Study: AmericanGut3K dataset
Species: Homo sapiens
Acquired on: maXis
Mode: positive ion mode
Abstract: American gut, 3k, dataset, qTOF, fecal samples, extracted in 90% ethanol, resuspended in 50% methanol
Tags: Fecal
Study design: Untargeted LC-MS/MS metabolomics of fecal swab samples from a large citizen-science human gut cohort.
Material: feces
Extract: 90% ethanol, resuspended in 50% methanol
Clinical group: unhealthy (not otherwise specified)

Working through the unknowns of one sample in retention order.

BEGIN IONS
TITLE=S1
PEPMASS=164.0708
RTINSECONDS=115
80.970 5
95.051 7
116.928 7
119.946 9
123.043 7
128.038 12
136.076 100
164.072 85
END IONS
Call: C9H10NO2+; most likely C9H9NO2 as [M+H]+. No structure assigned. (p = 0.84).
Peak assignments: m/z 164.072 precursor; m/z 136.076 C8H10NO+ loss of CO
Ranked candidates for C9H9NO2 [M+H]+: (5-prop-1-en-2-yl-2-pyridinyl) formate, C=C(C)c1ccc(OC=O)nc1 (20%); 7-methyl-4H-1,2-benzoxazin-3-one, Cc1ccc2c(c1)ONC(=O)C2 (9%); 6-methyl-4H-1,2-benzoxazin-3-one, Cc1ccc2c(c1)CC(=O)NO2 (8%); not listed (63%)

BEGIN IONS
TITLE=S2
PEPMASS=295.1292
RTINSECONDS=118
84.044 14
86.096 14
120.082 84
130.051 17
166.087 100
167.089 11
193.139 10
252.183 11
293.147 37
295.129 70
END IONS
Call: Ion formula C14H19N2O5+; adduct and structure open. A better scan would help confirm this.

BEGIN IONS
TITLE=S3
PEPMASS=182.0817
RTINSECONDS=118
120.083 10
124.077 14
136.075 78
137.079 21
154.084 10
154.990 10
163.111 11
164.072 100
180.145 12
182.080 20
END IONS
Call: Ion formula C9H12NO3+; adduct and structure open. A better scan would help confirm this.

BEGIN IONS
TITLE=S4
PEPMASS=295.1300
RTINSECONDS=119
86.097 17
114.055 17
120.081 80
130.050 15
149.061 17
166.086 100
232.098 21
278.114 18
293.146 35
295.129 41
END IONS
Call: Likely Glutamylphenylalanine, NC(CCC(=O)NC(Cc1ccccc1)C(=O)O)C(=O)O (C14H18N2O5, [M+H]+). (p = 0.78).
Peak assignments: m/z 295.129 precursor; m/z 232.098 C13H14NO3+ loss of CH5NO2; m/z 166.086 C9H12NO2+ from *NC(Cc1ccccc1)C(=O)O; m/z 130.050 C5H8NO3+ from *C(=O)CCC(N)C(=O)O; m/z 120.081 C8H10N+ phenylalanine immonium; m/z 114.055 C5H8NO2+; m/z 86.097 C5H12N+
Ranked candidates for C14H18N2O5 [M+H]+: Glutamylphenylalanine, NC(CCC(=O)NC(Cc1ccccc1)C(=O)O)C(=O)O (78%); not listed (22%)

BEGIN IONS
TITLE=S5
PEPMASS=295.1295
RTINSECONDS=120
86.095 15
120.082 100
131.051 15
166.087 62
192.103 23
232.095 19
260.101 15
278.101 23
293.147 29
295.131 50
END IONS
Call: Neutral losses: NH3 to 278.101, C5H7NO3 to 166.087. Small ions: 86.095 C5H12N+. Formula: undetermined. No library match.

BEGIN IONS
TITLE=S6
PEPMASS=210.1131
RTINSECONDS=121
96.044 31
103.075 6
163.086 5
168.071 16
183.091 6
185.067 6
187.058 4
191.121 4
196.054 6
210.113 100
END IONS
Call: C11H16NO3+; most likely C11H15NO3 as [M+H]+. No structure assigned.

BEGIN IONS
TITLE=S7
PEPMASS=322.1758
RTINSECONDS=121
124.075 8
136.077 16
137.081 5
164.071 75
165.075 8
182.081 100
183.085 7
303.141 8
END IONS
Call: Tentative composition C16H24N3O4+. (p = 0.79).
Peak assignments: m/z 182.081 C9H12NO3+; m/z 164.071 C9H10NO2+; m/z 124.075 C7H10NO+

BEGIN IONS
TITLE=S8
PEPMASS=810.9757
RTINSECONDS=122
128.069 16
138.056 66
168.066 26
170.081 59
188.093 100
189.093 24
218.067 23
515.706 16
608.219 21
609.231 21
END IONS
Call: Small ions: 168.066 C8H10NO3+. Formula: undetermined. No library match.

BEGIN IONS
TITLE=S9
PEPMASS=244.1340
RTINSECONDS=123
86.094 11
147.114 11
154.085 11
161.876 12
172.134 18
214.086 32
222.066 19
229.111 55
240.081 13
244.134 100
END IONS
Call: C15H18NO2+; most likely C15H17NO2 as [M+H]+. No structure assigned.

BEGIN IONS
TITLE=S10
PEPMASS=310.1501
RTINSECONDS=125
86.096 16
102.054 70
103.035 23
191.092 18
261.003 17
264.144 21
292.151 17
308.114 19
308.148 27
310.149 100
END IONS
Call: Neutral losses: CH2O2 to 264.144. Small ions: 102.054 C4H8NO2+, 86.096 C5H12N+. Formula: undetermined. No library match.

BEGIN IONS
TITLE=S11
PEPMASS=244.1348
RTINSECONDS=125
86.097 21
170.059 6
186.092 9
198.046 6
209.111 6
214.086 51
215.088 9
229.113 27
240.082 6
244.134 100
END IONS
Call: Tentative composition C15H18NO2+. A better scan would help confirm this. (p = 0.81).
Peak assignments: m/z 244.134 precursor; m/z 214.086 C13H12NO2+ loss of C2H6; m/z 170.059 C11H8NO+ loss of C4H10O; m/z 86.097 C5H12N+
Ranked candidates for C15H17NO2 [M+H]+: 4-methoxy-N-(4-methoxyphenyl)-N-methylaniline, COc1ccc(N(C)c2ccc(OC)cc2)cc1 (14%); not listed (86%)

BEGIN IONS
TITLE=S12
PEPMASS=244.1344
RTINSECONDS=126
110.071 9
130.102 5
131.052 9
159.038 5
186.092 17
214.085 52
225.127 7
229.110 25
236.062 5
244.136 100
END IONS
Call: Formula candidates: C15H18NO2+ 0.25. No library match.

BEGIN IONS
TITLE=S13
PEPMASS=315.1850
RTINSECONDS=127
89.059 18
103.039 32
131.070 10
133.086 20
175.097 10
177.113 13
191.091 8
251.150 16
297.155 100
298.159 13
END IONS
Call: Probably not a sample metabolite as such: magnesium adduct ion, MgC15H31O3S+. (p = 0.50)

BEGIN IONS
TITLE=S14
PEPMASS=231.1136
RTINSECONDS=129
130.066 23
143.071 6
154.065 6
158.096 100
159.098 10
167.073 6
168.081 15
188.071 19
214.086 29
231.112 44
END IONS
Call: Likely Tetrahydroharman-3-carboxylic acid, CC1NC(C(=O)O)Cc2c1[nH]c1ccccc21 (C13H14N2O2, [M+H]+). (p = 0.80).
Peak assignments: m/z 231.112 precursor; m/z 214.086 C13H12NO2+ loss of NH3; m/z 188.071 C11H10NO2+ loss of C2H5N; m/z 168.081 C12H10N+ loss of CH5NO2; m/z 158.096 C11H12N+ loss of C2H3NO2; m/z 154.065 C11H8N+ loss of C2H7NO2
Ranked candidates for C13H14N2O2 [M+H]+: Tetrahydroharman-3-carboxylic acid, CC1NC(C(=O)O)Cc2c1[nH]c1ccccc21 (80%); not listed (20%)

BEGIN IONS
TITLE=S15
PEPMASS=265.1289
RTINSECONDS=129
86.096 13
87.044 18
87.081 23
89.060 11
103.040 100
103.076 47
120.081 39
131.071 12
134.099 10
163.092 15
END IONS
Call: Neutral losses: C6H10O5 to 103.076. Small ions: 131.071 C6H11O3+, 120.081 C8H10N+, 103.076 C5H11O2+, 89.060 C4H9O2+, 87.081 C5H11O+, 87.044 C4H7O2+, 86.096 C5H12N+. Formula: undetermined. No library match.

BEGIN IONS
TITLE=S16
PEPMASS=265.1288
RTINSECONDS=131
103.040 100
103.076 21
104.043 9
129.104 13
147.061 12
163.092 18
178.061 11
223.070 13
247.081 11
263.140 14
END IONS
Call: Tentative composition C11H21O7+. Possibly formed in the source.

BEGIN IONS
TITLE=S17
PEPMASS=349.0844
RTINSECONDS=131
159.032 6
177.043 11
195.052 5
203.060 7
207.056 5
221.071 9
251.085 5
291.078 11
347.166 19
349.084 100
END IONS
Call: Formula: undetermined. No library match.

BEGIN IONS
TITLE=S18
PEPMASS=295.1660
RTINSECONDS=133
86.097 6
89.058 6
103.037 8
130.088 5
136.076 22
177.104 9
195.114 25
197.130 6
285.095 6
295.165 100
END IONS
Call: Ion formula C15H23N2O4+; adduct and structure open. A better scan would help confirm this.

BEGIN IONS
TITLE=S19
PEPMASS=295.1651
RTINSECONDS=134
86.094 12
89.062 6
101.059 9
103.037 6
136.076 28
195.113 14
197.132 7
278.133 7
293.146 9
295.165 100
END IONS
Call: C15H23N2O4+; most likely C15H22N2O4 as [M+H]+. No structure assigned.

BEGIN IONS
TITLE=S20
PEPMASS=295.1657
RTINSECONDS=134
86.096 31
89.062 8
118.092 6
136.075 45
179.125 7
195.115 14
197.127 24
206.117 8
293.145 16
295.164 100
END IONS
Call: Ion formula C15H23N2O4+; adduct and structure open. A better scan would help confirm this.

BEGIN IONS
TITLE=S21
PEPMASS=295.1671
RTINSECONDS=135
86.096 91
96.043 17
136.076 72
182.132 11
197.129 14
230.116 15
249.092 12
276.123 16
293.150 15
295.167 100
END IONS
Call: Likely H-Leu-Tyr-OH, CC(C)CC(N)C(=O)NC(Cc1ccc(O)cc1)C(=O)O or a close isomer (C15H22N2O4, [M+H]+). A better scan would help confirm this. (p = 0.76).
Peak assignments: m/z 295.167 precursor; m/z 230.116 C14H16NO2+ loss of CH7NO2; m/z 197.129 C10H17N2O2+ loss of C5H6O2; m/z 136.076 C8H10NO+; m/z 96.043 C5H6NO+; m/z 86.096 C5H12N+
Ranked candidates for C15H22N2O4 [M+H]+: H-Leu-Tyr-OH, CC(C)CC(N)C(=O)NC(Cc1ccc(O)cc1)C(=O)O (43%); Ile-Tyr, CCC(C)C(N)C(=O)NC(Cc1ccc(O)cc1)C(=O)O (10%); not listed (47%)

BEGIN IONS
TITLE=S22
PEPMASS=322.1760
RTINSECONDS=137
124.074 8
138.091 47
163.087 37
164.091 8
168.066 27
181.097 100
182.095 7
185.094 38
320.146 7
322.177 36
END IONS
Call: Tentative composition C16H24N3O4+. A better scan would help confirm this. (p = 0.77).
Peak assignments: m/z 322.177 precursor; m/z 185.094 C11H11N3+•; m/z 182.095 C13H12N+; m/z 181.097 C9H13N2O2+; m/z 168.066 C8H10NO3+; m/z 163.087 C9H11N2O+; m/z 138.091 C8H12NO+

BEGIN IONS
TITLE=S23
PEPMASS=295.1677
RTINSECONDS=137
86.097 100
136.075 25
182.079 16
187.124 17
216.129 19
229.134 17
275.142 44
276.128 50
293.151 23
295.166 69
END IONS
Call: Small ions: 86.097 C5H12N+. Formula: undetermined. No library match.

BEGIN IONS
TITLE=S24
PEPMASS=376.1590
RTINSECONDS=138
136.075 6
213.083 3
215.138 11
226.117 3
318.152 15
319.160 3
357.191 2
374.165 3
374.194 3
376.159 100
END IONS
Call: Formula: undetermined. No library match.

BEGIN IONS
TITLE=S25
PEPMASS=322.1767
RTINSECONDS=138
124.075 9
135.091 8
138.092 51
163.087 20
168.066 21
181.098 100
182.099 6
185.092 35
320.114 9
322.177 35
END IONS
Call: Tentative composition C16H24N3O4+. A better scan would help confirm this.

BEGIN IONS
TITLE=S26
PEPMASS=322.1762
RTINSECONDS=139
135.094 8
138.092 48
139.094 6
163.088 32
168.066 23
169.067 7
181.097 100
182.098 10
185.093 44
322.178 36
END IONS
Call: Tentative composition C16H24N3O4+. A better scan would help confirm this. (p = 0.77).
Peak assignments: m/z 322.178 precursor; m/z 185.093 C8H13N2O3+; m/z 181.097 C9H13N2O2+; m/z 138.092 C8H12NO+

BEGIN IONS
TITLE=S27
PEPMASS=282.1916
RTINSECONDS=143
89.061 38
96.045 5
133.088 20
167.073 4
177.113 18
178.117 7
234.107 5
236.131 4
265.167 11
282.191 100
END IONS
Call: Ion formula C12H28NO6+; adduct and structure open. A better scan would help confirm this.

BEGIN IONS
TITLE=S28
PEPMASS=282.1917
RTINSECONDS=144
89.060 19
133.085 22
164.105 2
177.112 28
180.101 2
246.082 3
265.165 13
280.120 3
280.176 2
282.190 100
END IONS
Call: Tentative composition C12H28NO6+. (p = 0.84).
Peak assignments: m/z 282.190 precursor; m/z 265.165 C12H25O6+ loss of NH3; m/z 180.101 C10H14NO2+; m/z 177.112 C8H17O4+; m/z 89.060 C4H9O2+

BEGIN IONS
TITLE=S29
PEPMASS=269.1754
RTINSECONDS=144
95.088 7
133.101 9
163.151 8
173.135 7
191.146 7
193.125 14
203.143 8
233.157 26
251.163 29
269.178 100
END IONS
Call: Formula: undetermined. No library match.

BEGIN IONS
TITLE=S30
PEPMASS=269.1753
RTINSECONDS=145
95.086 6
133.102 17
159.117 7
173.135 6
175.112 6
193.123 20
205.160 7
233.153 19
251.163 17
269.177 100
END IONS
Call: Neutral losses: 2 H2O to 233.153. Small ions: 95.086 C7H11+. Formula: undetermined. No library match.
